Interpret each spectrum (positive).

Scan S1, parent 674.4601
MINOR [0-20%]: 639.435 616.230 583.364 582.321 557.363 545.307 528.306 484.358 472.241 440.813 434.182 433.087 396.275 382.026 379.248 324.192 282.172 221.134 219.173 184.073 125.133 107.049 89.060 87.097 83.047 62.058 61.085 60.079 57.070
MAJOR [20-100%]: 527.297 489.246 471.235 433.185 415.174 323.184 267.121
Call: Likely CC(C)(C)c1cc(CCC(=O)OCC(CO)(CO)COC(=O)CCc2cc(C(C)(C)C)c(O)c(C(C)(C)C)c2)cc(C(C)(C)C)c1O (C39H60O8, [M+NH4]+). It comes off at 17.4 min.
Peak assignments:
557.363: C37H49O4+
545.307: C31H45O8+
489.246: C27H37O8+
433.185: C23H29O8+
324.192: C21H26NO2+
323.184: C18H27O5+
267.121: C14H19O5+
107.049: C7H7O+ hydroxybenzyl
57.070: C4H9+ from *C(C)(C)C
Ranked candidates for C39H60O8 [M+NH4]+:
76% CC(C)(C)c1cc(CCC(=O)OCC(CO)(CO)COC(=O)CCc2cc(C(C)(C)C)c(O)c(C(C)(C)C)c2)cc(C(C)(C)C)c1O
24% not listed

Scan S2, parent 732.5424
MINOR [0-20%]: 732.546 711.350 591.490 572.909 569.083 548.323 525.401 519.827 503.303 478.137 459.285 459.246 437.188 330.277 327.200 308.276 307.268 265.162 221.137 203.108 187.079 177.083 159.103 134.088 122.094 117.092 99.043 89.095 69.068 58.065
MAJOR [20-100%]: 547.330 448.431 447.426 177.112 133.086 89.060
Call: Likely formula C36H74O13 ([M+NH4]+, ion C36H78NO13+). It comes off at 17.4 min.
Peak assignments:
732.546: precursor
547.330: C24H51O13+
503.303: C22H47O12+
330.277: C22H36NO+
327.200: C14H31O8+
265.162: C12H25O6+
177.112: C8H17O4+
133.086: C6H13O3+
99.043: C5H7O2+
89.060: C4H9O2+
Ranked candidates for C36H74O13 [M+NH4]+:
39% CCCCCCCCCCCCOCCOCCOCCOCCOCCOCCOCCOCCOCCOCCOCCOCCO
61% not listed

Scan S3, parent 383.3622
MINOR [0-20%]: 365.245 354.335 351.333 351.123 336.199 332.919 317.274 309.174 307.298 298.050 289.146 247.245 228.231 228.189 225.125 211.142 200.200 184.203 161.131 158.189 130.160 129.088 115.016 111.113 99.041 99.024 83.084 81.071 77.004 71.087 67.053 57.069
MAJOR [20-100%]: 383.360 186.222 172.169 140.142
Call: Formula: undetermined. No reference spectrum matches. It comes off at 17.4 min.

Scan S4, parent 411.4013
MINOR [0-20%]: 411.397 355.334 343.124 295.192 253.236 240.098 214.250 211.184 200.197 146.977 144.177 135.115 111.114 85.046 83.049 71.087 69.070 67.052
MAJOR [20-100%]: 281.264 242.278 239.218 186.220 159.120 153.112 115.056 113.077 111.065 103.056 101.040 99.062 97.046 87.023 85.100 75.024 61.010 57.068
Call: Formula: undetermined. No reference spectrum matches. It comes off at 17.4 min.

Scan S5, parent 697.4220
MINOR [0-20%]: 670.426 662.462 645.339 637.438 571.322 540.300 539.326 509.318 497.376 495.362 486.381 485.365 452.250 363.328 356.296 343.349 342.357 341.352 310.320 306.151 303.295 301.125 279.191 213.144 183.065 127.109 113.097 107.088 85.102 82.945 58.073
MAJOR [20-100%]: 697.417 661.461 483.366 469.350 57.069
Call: Formula: undetermined. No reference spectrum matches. It comes off at 17.5 min.

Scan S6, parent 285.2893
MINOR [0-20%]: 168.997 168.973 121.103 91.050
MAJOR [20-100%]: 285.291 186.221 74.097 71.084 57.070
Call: Tentative formulas, best first: C17H37N2O+ (score 0.77, explains 71%). The first would be C17H36N2O as [M+H]+. If C17H37N2O+: main product ions: 186.221 C12H28N+, 74.097 C4H12N+, 71.084 C5H11+, 57.070 C4H9+. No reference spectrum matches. It comes off at 17.5 min.

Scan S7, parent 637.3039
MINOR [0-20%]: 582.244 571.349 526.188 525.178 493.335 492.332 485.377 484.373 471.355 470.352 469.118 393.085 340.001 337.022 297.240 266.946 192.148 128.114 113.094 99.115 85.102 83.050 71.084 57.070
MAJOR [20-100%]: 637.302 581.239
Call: Mass differences fit C4H8 to 581.239. Formula: undetermined. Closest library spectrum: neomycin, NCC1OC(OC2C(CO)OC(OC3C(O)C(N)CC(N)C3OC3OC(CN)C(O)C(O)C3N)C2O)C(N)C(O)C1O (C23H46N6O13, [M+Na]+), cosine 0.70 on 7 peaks; too weak to name it. It comes off at 17.5 min.

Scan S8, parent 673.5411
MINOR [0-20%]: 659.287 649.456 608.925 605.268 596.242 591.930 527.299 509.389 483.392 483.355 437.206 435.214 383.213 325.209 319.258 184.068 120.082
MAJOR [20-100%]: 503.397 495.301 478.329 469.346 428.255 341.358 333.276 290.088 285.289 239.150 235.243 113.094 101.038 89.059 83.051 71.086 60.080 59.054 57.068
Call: Formula: undetermined. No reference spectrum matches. It comes off at 17.5 min.

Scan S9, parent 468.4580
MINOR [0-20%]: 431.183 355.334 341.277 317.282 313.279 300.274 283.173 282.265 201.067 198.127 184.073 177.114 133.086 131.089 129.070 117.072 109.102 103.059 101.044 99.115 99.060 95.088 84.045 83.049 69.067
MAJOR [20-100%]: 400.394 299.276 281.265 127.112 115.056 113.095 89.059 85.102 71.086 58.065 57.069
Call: Mass differences fit C5H8 to 400.394. Formula: undetermined. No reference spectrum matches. It comes off at 17.5 min.

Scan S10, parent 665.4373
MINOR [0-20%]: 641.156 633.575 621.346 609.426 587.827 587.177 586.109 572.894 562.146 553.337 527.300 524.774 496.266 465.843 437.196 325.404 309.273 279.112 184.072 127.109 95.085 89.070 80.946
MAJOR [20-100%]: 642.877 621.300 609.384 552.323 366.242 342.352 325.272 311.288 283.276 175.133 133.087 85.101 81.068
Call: Ion formula probably C36H66KO8+. This ion alone may not settle the call. Much of the strong signal is not assigned to this ion. It comes off at 17.5 min.

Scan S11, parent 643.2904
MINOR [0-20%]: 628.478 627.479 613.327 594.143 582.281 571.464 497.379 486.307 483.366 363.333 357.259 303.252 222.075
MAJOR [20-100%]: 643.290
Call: Ion formula C33H50NaO7P2+; adduct and structure open. This ion alone may not settle the call. It comes off at 17.5 min.

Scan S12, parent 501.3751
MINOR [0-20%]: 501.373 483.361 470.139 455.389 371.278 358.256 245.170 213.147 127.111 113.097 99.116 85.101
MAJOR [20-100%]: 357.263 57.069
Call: Formula: undetermined. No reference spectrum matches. It comes off at 17.5 min.

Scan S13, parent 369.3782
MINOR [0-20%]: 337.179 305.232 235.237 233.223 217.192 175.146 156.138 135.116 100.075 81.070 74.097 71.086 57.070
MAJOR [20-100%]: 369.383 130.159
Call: Formula: undetermined. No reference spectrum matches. It comes off at 17.6 min.

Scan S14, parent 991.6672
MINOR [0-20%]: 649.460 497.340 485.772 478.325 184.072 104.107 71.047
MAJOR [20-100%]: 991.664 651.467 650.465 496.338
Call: Ion formula probably C48H101N2O14P2+. This scan alone may not settle the call. It comes off at 17.6 min.
Peak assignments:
991.664: precursor
650.465: C34H70NO6P2+
184.072: C5H15NO4P+
104.107: C5H14NO+

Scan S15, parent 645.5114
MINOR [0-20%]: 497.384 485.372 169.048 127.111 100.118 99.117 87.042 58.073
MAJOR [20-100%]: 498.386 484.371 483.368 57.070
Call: Ion formula probably C36H70NO8+. The selected precursor is its M+1 isotope peak. It comes off at 17.6 min.

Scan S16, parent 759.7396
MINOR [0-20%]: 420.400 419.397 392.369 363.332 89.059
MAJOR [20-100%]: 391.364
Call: Likely formula C23H48N2O ([2M+Na]+, ion C46H96N4NaO2+). Class: Organic carbonic acids and derivatives. This ion alone may not settle the call. It comes off at 17.6 min.
Peak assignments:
419.397: C25H52N2NaO+

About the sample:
Species: Mus musculus
Mass spectrometer: 6545 Q-TOF LC/MS
Latitude and longitude as deposited: 40.00 N, 83.02 W
Health: ARDS
Treatment: ARDS, LPS
Extract: chloroform-methanol-water (1:3:1)
Material: bronchoalveolar lavage fluid
Data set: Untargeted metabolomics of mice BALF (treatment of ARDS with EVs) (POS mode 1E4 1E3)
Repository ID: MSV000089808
